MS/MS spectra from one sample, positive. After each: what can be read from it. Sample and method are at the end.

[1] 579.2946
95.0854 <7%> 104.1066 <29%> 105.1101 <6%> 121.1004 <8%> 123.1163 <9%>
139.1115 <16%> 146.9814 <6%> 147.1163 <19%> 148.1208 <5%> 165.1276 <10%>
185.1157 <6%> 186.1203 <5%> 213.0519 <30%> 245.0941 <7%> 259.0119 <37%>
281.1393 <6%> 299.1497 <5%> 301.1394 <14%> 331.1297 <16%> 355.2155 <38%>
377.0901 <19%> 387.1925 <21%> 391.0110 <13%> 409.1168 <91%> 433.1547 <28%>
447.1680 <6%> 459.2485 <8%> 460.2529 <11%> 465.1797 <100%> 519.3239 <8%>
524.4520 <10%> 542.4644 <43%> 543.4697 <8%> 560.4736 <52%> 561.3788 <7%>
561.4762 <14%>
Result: By mass alone: 165.1276 C11H17O+, 147.1163 C11H15+, 139.1115 C9H15O+, 123.1163 C9H15+, 121.1004 C9H13+, 104.1066 C5H14NO+, 95.0854 C7H11+. Retention 7.3 min.

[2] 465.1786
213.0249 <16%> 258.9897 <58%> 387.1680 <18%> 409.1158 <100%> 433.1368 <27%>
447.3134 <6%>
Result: Candidate ion formulas, none certain: C21H29N4O6S+ (69% of fragment height). Losses from the precursor: C4H8 to 409.1158. Retention 7.3 min.

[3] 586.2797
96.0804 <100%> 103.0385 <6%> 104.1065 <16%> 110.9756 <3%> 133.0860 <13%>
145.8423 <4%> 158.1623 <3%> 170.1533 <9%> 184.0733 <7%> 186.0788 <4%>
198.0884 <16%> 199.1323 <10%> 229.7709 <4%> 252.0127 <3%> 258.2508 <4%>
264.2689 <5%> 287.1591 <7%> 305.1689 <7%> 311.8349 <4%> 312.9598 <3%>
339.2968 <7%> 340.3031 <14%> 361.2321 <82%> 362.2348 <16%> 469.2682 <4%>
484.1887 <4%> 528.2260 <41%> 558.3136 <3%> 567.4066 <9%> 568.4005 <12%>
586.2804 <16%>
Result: By mass alone: 133.0860 C6H13O3+, 104.1065 C5H14NO+, 103.0385 C4H7O3+, 96.0804 C6H10N+. Retention 7.3 min.

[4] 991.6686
478.3417 <17%> 496.3405 <100%> 510.3432 <7%>[C28H48NO7+] 599.4265 <35%>[C30H64O9P+]
Result: The ion is C48H101N2O14P2+. A better scan would help confirm this. Retention 7.4 min.

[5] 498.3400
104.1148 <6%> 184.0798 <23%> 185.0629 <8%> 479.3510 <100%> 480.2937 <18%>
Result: Ion formula probably C27H48NO7+. A better scan would help confirm this. Some main peaks are unassigned, so the spectrum may be mixed. Retention 7.5 min.

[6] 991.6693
478.3451 <16%> 496.3221 <100%> 510.3369 <7%>[C35H44NO2+] 599.4074 <37%>
Result: The ion is C48H101N2O14P2+. A better scan would help confirm this. Retention 7.6 min.

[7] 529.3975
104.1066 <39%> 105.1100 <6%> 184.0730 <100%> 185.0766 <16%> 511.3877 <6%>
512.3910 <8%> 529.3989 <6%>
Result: Candidate ion formulas, none certain: C25H58N2O7P+ (80% of fragment height). By mass alone: 104.1066 C5H14NO+. Retention 7.7 min.

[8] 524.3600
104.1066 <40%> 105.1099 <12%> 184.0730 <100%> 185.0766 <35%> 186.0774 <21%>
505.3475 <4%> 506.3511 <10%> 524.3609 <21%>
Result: The ion is C26H53NO7P+. The selected precursor is its M+2 isotope peak. Retention 7.7 min.

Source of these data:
Source: Homo sapiens
Acquired on: LTQ Velos ETD
Sample: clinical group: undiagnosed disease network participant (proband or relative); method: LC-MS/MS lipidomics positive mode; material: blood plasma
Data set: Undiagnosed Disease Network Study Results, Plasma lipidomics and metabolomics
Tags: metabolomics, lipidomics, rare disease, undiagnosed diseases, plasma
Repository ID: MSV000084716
